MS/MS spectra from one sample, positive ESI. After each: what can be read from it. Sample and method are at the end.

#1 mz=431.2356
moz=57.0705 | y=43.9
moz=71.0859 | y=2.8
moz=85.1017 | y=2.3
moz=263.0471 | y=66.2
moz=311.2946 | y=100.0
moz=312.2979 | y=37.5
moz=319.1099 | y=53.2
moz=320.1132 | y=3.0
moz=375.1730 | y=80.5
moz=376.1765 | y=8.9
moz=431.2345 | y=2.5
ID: Ion formula probably C25H36O4P+. This scan alone may not settle the call. RT 7.5 min.
Peak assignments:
431.2345 precursor
375.1730 C21H28O4P+ (C4H8 lost)
319.1099 C17H20O4P+
263.0471 C13H12O4P+
57.0705 C4H9+

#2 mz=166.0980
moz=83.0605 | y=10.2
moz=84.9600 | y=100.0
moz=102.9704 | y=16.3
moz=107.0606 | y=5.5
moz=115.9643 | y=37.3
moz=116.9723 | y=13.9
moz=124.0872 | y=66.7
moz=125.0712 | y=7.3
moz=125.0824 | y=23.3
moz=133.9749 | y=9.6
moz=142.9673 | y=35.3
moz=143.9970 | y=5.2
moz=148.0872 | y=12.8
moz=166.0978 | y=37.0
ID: Ion formula probably C8H12N3O+. Some main peaks are unassigned, so the spectrum may be mixed. RT 7.5 min.

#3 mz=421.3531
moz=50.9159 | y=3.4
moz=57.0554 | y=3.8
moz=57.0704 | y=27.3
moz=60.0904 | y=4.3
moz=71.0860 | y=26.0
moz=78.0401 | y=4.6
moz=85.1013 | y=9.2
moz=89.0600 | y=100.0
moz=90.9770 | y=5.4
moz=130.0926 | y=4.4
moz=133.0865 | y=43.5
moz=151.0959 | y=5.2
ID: Tentatively 2-[2-[2-[2-(2-tridecoxyethoxy)ethoxy]ethoxy]ethoxy]ethanol, CCCCCCCCCCCCCOCCOCCOCCOCCOCCO or a related isomer (C23H48O6, [M+H]+). Likely class: Organooxygen compounds. RT 7.5 min.
Peak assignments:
151.0959 C6H15O4+
85.1013 C6H13+
71.0860 C5H11+
57.0704 C4H9+
Structure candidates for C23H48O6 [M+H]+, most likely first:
67% 2-[2-[2-[2-(2-tridecoxyethoxy)ethoxy]ethoxy]ethoxy]ethanol, CCCCCCCCCCCCCOCCOCCOCCOCCOCCO
33% not listed

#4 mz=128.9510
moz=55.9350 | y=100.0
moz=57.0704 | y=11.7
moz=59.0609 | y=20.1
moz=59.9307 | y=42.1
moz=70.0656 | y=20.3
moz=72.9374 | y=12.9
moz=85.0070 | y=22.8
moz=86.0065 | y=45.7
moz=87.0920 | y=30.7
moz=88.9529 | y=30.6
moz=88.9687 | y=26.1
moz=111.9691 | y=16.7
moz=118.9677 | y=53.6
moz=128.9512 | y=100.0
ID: Likely inorganic or metal-containing ion. This scan alone may not settle the call. RT 7.6 min.

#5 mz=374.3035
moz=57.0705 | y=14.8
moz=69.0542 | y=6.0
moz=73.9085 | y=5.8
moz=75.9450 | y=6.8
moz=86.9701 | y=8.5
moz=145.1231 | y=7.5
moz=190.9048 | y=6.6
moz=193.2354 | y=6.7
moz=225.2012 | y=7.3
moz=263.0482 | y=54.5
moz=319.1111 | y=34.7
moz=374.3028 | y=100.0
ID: By mass alone: 145.1231 C8H17O2+, 57.0705 C4H9+. RT 7.6 min.

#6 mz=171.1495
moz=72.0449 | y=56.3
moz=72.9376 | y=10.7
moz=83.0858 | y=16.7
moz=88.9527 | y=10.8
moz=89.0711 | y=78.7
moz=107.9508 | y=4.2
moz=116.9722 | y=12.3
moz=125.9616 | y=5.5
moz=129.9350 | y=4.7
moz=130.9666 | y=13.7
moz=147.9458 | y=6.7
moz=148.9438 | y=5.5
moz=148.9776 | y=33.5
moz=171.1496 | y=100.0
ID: Tentatively 3-Cyclohexyl-1,1-dimethylurea, CN(C)C(=O)NC1CCCCC1 (C9H18N2O, [M+H]+). This scan alone may not settle the call. RT 7.6 min.
Peak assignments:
171.1496 precursor
89.0711 C3H9N2O+ (C6H10 lost)
83.0858 C6H11+ (C3H8N2O lost)
72.0449 C3H6NO+ (C6H13N lost)
Structure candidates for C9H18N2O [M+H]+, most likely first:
69% 3-Cyclohexyl-1,1-dimethylurea, CN(C)C(=O)NC1CCCCC1
31% not listed

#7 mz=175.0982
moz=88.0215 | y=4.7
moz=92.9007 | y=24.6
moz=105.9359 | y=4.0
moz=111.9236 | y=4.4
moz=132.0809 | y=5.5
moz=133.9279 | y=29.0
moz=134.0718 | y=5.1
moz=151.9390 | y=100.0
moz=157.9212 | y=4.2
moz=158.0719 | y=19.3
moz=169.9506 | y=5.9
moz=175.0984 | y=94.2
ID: Ion formula probably C9H11N4+. This spectrum alone may not be enough to confirm it. RT 7.6 min.

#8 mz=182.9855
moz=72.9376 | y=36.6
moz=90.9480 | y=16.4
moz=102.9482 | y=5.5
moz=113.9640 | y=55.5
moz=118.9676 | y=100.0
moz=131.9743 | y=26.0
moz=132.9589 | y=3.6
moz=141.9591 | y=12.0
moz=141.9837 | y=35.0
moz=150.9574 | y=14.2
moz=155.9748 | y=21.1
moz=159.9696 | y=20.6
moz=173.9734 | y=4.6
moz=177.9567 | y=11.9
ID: Likely inorganic or metal-containing ion. RT 7.6 min.

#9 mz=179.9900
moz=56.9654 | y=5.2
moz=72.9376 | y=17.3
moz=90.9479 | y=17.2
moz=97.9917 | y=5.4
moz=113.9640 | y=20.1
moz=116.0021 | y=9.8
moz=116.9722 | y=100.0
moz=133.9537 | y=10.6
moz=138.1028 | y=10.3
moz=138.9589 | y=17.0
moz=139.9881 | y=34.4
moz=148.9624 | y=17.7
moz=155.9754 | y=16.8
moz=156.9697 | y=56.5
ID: Likely inorganic or metal-containing ion. RT 7.6 min.

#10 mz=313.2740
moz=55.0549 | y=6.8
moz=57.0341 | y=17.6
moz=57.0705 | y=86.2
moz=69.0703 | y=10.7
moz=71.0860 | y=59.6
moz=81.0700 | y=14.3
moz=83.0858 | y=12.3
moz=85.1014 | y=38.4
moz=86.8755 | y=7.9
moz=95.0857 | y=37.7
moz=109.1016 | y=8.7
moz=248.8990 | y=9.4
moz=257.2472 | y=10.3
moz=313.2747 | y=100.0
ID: Likely the lipid MG 16:0 (C19H38O4, [M+H-H2O]+). RT 7.6 min.
Peak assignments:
313.2747 precursor
257.2472 C16H33O2+ (C3H4O lost)
109.1016 C8H13+
95.0857 C7H11+
85.1014 C6H13+
83.0858 C6H11+
81.0700 C6H9+
71.0860 C5H11+
69.0703 C5H9+
57.0705 C4H9+
57.0341 C3H5O+
55.0549 C4H7+

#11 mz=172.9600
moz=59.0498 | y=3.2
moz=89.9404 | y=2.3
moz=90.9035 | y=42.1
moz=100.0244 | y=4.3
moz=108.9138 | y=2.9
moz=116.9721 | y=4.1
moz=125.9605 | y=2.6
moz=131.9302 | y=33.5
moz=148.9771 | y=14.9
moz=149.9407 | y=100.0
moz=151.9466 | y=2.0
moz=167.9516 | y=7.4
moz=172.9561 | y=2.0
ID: Likely inorganic or metal-containing ion. RT 7.7 min.

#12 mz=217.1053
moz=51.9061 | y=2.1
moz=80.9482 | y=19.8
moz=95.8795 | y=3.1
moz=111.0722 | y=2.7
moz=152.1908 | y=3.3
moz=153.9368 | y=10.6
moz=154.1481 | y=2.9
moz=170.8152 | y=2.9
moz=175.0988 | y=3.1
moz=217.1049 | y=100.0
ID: Likely inorganic or metal-containing ion. This scan alone may not settle the call. RT 7.7 min.

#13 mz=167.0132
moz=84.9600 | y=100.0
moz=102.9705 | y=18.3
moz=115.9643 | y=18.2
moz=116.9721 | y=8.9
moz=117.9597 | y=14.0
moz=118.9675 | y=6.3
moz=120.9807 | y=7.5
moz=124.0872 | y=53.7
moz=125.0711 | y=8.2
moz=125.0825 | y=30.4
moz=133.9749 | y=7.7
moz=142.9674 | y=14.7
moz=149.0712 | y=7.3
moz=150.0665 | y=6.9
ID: Likely inorganic or metal-containing ion. RT 7.7 min.

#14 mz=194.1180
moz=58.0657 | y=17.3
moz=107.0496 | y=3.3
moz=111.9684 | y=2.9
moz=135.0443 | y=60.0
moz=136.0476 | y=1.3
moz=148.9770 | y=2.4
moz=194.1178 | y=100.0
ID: Tentatively (4-carboxyphenyl)methyl-trimethylazanium, C[N+](C)(C)Cc1ccc(C(=O)O)cc1 (C11H16NO2, [M]+). RT 7.7 min.
Peak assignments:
194.1178 precursor
135.0443 C8H7O2+ (C3H9N lost)
107.0496 C7H7O+ (C4H9NO lost)
58.0657 C3H8N+
Structure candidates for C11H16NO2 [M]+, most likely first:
58% (4-carboxyphenyl)methyl-trimethylazanium, C[N+](C)(C)Cc1ccc(C(=O)O)cc1
6% (3-carboxyphenyl)methyl-trimethylazanium, C[N+](C)(C)Cc1cccc(C(=O)O)c1
36% not listed

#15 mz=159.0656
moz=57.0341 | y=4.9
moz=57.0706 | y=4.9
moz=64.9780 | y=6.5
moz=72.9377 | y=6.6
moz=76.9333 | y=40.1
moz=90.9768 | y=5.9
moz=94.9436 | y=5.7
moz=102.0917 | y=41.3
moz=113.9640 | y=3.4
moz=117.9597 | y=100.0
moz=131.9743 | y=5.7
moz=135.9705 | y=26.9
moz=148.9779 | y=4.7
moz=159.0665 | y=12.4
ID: Likely inorganic or metal-containing ion. This scan alone may not settle the call. RT 7.7 min.

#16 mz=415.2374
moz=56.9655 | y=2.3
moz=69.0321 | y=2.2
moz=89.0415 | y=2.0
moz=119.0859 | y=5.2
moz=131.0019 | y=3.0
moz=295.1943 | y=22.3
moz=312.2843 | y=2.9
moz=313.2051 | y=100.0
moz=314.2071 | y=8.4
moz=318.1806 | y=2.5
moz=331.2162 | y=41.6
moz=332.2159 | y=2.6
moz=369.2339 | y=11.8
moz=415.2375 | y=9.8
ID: By mass alone: 119.0859 C9H11+. Ranked ion formulas (unconfirmed): C19H35N4O4S+ (92% of fragment height). RT 7.8 min.

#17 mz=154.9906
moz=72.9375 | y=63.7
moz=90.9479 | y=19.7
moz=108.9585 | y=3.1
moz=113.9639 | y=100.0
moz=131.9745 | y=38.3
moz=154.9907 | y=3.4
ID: Likely inorganic or metal-containing ion. RT 7.8 min.

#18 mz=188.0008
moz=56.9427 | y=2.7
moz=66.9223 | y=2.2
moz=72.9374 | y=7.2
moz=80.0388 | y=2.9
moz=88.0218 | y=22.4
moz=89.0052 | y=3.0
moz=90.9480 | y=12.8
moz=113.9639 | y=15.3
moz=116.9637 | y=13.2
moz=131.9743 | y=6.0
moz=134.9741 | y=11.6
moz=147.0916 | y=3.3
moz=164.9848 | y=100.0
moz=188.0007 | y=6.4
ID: Likely inorganic or metal-containing ion. RT 7.8 min.

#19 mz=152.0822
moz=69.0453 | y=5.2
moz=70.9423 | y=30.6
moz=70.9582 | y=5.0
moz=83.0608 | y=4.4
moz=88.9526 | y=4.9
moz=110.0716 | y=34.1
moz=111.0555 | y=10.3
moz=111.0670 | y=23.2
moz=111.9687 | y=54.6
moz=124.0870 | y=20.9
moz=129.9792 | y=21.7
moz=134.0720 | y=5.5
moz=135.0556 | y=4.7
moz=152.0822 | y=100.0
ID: Ion formula probably C7H10N3O+. This scan alone may not settle the call. RT 7.8 min.

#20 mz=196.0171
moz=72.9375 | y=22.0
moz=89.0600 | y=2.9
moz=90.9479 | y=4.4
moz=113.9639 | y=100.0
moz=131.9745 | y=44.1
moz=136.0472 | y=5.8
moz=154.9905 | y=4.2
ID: Likely inorganic or metal-containing ion. RT 7.8 min.

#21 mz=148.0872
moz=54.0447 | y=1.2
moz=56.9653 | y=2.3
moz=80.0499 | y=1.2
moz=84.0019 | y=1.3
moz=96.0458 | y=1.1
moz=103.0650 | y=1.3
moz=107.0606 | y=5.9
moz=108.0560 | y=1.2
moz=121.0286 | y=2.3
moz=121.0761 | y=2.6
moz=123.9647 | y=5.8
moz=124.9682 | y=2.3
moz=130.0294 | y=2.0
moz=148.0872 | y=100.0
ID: Composition C8H10N3+; not identified further. This scan alone may not settle the call. RT 7.8 min.

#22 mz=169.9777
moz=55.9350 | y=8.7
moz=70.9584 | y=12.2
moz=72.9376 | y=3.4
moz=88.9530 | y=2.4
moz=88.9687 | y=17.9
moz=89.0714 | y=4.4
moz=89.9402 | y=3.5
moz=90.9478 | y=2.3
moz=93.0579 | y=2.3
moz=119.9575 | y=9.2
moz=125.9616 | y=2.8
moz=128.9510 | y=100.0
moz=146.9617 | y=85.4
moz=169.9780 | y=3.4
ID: Likely inorganic or metal-containing ion. RT 7.9 min.

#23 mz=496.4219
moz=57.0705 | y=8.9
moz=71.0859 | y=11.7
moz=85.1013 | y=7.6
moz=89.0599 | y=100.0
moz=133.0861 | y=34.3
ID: Tentatively 3,6,9,12,15,18-Hexaoxadotriacontan-1-ol, CCCCCCCCCCCCCCOCCOCCOCCOCCOCCOCCO or a related isomer (C26H54O7, [M+NH4]+). Likely class: Organooxygen compounds. RT 7.9 min.
Peak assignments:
85.1013 C6H13+
71.0859 C5H11+
57.0705 C4H9+
Structure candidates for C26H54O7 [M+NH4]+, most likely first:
58% 3,6,9,12,15,18-Hexaoxadotriacontan-1-ol, CCCCCCCCCCCCCCOCCOCCOCCOCCOCCOCCO
42% not listed

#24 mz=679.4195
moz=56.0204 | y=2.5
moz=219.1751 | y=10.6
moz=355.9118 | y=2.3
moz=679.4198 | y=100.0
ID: Ion formula probably C39H60NaO8+. RT 7.9 min.
Peak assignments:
679.4198 precursor
219.1751 C15H23O+
Structure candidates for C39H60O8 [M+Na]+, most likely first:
43% CC(C)(C)c1cc(CCC(=O)OCC(CO)(CO)COC(=O)CCc2cc(C(C)(C)C)c(O)c(C(C)(C)C)c2)cc(C(C)(C)C)c1O
57% not listed

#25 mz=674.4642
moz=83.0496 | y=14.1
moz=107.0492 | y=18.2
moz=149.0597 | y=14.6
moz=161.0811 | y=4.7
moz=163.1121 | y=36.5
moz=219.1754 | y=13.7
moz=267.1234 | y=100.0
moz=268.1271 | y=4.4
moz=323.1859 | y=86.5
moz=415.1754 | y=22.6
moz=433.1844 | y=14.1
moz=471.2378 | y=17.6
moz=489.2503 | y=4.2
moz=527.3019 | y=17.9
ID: Likely CC(C)(C)c1cc(CCC(=O)OCC(CO)(CO)COC(=O)CCc2cc(C(C)(C)C)c(O)c(C(C)(C)C)c2)cc(C(C)(C)C)c1O (C39H60O8, [M+NH4]+). Likely class: Benzene and substituted derivatives. RT 7.9 min.
Peak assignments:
489.2503 C27H37O8+
323.1859 C18H27O5+
267.1234 C14H19O5+
219.1754 C15H23O+ (*Cc1cc(C(C)(C)C)c(O)c(C(C)(C)C)c1)
163.1121 C11H15O+
161.0811 C7H13O4+
149.0597 C9H9O2+
107.0492 C7H7O+ hydroxybenzyl
83.0496 C5H7O+
Structure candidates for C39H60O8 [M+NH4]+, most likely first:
77% CC(C)(C)c1cc(CCC(=O)OCC(CO)(CO)COC(=O)CCc2cc(C(C)(C)C)c(O)c(C(C)(C)C)c2)cc(C(C)(C)C)c1O
23% not listed

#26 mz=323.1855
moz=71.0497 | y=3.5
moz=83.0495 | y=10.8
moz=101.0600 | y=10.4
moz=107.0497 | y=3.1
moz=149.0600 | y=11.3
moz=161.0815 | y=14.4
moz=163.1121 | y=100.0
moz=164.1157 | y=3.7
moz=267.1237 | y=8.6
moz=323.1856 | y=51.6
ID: Ion formula probably C18H27O5+. RT 7.9 min.
Peak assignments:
323.1856 precursor
267.1237 C14H19O5+ (C4H8 lost)
163.1121 C11H15O+
161.0815 C7H13O4+
149.0600 C9H9O2+
101.0600 C5H9O2+
83.0495 C5H7O+
Structure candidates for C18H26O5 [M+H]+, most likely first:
14% CC(C)(C)c1cc(CCC(=O)OCC2(CO)COC2)ccc1O (in silico)
86% not listed

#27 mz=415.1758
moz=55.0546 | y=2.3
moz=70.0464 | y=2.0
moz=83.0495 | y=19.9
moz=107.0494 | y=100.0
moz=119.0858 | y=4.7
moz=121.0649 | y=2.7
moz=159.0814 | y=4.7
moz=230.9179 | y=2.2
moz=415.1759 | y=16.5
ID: Ion formula probably C23H27O7+. This ion alone may not settle the call. RT 7.9 min.
Peak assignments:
415.1759 precursor
159.0814 C11H11O+
119.0858 C9H11+
107.0494 C7H7O+
83.0495 C5H7O+

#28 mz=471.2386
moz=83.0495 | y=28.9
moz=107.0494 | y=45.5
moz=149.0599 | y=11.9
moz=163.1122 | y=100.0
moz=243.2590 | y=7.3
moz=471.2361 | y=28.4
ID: Ion formula probably C27H35O7+. RT 8.0 min.
Peak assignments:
471.2361 precursor
163.1122 C11H15O+
149.0599 C9H9O2+
107.0494 C7H7O+
83.0495 C5H7O+

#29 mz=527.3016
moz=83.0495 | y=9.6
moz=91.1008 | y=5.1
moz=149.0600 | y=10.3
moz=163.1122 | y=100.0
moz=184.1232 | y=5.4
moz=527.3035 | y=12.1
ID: Ranked ion formulas (unconfirmed): C31H43O7+ (78% of fragment height). Assuming C31H43O7+: peaks explained: 163.1122 C11H15O+, 149.0600 C9H9O2+, 83.0495 C5H7O+. RT 8.0 min.

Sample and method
MS platform: Q Exactive
Sample metadata: run type: blank
Study: SEED - Saliva Dataset
Accession: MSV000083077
